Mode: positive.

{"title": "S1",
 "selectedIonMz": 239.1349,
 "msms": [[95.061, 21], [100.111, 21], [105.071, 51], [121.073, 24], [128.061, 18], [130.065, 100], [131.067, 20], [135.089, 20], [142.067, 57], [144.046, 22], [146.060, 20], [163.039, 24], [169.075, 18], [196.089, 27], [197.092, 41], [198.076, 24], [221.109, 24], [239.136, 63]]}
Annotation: Small ions: 100.111 C6H14N+, 95.061 C5H7N2+. No formula scored well. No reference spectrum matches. Retention 5.1 min.

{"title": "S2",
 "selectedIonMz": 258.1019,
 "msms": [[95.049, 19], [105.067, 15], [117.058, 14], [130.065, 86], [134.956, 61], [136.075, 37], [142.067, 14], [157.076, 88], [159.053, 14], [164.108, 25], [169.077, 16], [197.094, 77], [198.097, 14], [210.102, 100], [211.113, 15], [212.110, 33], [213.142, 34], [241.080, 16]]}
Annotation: No formula scored well. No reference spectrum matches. Retention 5.2 min.

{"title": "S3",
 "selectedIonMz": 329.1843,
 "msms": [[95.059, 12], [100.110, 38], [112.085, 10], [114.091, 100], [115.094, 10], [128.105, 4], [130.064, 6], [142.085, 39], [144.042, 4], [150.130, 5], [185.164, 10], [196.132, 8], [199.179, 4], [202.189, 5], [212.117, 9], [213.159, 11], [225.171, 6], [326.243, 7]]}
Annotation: Tentative formulas, best first: C19H25N2O3+, score 0.54. The first would be C19H24N2O3 as [M+H]+. Under C19H25N2O3+: assigned ions: 213.159 C11H21N2O2+, 196.132 C11H18NO2+, 144.042 C9H6NO+, 142.085 C7H12NO2+, 130.064 C9H8N+, 128.105 C7H14NO+, 114.091 C6H12NO+, 100.110 C6H14N+, 95.059 C5H7N2+. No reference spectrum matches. Retention 5.3 min.

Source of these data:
Organism or sample type: Photorhabdus or Xenorhabdus
MS platform: impact
Preparation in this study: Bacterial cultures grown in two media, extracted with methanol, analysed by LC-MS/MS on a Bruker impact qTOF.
Material: bacterial culture extract
Extract: methanol
Method: Bruker impact qTOF LC-MS/MS
Study: PhotoXeno Thai screen
Accession: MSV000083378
